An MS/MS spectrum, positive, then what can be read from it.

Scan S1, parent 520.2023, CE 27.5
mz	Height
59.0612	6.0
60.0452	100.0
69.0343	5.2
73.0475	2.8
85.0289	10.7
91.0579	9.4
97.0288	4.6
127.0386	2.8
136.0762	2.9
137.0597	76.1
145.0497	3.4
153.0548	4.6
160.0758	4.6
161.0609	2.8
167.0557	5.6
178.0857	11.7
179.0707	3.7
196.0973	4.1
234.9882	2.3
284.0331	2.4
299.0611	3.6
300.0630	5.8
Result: Ion formula probably C22H34NO13+.

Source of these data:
Organism listed for the study: Opuntia dillenii
MS platform: Q Exactive
Title: Reference metabolome of Opuntia dillenii, several tissues, redundant spectra removed
